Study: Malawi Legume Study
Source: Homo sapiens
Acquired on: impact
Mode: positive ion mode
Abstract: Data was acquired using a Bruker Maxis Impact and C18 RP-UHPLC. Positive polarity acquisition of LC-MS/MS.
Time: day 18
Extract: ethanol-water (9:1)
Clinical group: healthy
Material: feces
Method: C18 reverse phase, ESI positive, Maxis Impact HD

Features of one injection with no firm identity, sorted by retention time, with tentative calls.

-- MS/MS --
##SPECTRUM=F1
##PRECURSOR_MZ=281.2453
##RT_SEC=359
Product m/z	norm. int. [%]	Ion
83.0847	49.8	C6H11+ (loss of C12H22O2)
95.0848	26.7	C7H11+ (loss of C11H22O2)
97.1001	67.1	C7H13+ (loss of C11H20O2)
109.1001	24.8	C8H13+ (loss of C10H20O2)
111.1157	40.0	C8H15+ (loss of C10H18O2)
125.1320	20.4	C9H17+ (loss of C9H16O2)
245.2231	68.4
263.2349	100.0	C18H31O+ (loss of H2O)
264.2375	24.8
281.2432	20.8
Result: Ion C18H33O2+, likely [M+H]+ of C18H32O2; structure open.

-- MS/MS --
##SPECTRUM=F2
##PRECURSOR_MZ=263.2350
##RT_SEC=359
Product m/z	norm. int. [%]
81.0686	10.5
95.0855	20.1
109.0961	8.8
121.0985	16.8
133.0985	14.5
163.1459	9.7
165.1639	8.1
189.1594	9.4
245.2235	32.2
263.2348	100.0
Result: Ion formula probably C18H31O+. A better scan would help confirm this.

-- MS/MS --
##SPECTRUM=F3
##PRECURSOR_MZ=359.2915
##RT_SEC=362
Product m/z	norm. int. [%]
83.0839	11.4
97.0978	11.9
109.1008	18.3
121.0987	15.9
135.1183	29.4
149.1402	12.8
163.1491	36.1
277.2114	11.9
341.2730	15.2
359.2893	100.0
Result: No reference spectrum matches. Candidate ion formulas, none certain: C19H39N2O4+ 0.23; C24H39O2+ 0.12. Small ions: 163.1491 C12H19+, 149.1402 C5H17N4O+, 135.1183 C10H15+.

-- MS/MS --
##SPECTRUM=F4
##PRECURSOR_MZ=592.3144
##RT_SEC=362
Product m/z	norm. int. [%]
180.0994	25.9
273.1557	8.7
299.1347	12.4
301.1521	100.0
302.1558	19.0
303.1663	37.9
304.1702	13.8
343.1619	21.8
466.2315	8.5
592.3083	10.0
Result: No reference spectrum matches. Candidate ion formulas, none certain: C31H46NO10+ 0.13.

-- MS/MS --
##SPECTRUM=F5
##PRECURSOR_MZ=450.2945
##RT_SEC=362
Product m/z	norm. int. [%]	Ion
278.2762	8.0
282.2745	32.9
313.2285	6.8
313.2717	100.0	C19H37O3+ (loss of C3H8NO3P)
357.2674	7.6
370.1790	6.8
404.9174	7.0
436.2793	18.1	C21H43NO6P+ (loss of CH2)
448.3476	6.8
450.2955	36.4	precursor
Result: A weak lead: LPE O-17:2, C22H44NO6P, [M+H]+. A better scan would help confirm this.

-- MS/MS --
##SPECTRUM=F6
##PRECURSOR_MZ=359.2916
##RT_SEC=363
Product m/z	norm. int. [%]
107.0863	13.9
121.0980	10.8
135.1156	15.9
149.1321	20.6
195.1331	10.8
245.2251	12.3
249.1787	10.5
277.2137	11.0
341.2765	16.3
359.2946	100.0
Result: Ion formula probably C24H39O2+. A better scan would help confirm this.

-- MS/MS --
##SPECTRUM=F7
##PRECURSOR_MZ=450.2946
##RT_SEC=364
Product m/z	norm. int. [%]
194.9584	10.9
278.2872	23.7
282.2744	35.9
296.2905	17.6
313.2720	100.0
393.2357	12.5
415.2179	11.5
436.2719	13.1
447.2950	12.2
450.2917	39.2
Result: Ion formula probably C22H45NO6P+. A better scan would help confirm this.

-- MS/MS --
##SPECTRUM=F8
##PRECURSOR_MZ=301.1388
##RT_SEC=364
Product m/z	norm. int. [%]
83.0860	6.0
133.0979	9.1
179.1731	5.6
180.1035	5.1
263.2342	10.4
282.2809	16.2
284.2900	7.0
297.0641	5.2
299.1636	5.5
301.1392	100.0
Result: Ion formula probably C16H22NaO4+. A better scan would help confirm this.

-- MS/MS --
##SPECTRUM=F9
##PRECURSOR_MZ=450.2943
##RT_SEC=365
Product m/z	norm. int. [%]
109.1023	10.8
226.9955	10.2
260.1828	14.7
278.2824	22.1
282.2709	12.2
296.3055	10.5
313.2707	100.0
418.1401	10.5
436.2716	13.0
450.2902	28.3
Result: Ion formula probably C22H45NO6P+. A better scan would help confirm this.

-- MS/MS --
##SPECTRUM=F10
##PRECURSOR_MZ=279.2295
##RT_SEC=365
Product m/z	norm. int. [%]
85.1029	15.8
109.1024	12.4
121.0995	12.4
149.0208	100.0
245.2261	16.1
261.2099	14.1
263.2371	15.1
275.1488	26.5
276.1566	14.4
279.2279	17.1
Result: Ion formula probably C18H31O2+. A better scan would help confirm this. Some main peaks are unassigned, so the spectrum may be mixed.

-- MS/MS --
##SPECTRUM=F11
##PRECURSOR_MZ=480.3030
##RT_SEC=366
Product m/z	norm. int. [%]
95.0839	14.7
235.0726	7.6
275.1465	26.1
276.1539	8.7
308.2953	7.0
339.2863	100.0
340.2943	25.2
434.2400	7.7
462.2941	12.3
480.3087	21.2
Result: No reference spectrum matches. No formula scored well. Mass differences fit H2O to 462.2941, C2H8NO4P to 339.2863.

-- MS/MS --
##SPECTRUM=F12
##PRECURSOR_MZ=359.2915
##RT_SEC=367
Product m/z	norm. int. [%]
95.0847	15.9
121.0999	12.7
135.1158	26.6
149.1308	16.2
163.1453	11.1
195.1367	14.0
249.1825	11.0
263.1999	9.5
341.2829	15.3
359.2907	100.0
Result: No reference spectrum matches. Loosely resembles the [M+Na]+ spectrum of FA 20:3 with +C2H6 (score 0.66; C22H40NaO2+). No formula scored well. Mass differences fit H2O to 341.2829.

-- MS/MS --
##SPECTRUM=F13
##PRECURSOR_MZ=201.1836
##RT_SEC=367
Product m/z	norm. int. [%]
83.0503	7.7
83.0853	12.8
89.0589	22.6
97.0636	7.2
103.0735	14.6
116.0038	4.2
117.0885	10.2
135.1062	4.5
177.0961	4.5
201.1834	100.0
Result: Ion formula probably C12H25O2+. A better scan would help confirm this.

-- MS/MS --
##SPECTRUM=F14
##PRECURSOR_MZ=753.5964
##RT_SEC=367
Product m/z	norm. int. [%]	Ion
135.1157	5.0	C10H15+
149.1314	6.8	C11H17+
163.1458	4.4
195.1353	6.2
209.1525	4.5	C13H21O2+
263.1987	5.0	C17H27O2+
323.2712	6.3	C24H35+
341.2804	11.8
359.2916	100.0	C24H39O2+
360.2950	27.1
Result: Ion formula probably C48H81O6+. A better scan would help confirm this.

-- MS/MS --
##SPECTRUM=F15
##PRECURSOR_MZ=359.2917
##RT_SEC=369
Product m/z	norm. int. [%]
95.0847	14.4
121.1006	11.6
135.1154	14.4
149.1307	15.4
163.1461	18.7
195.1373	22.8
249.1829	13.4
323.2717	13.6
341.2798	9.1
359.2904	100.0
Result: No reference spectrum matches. No formula scored well. Mass differences fit H2O to 341.2798, 2 H2O to 323.2717.
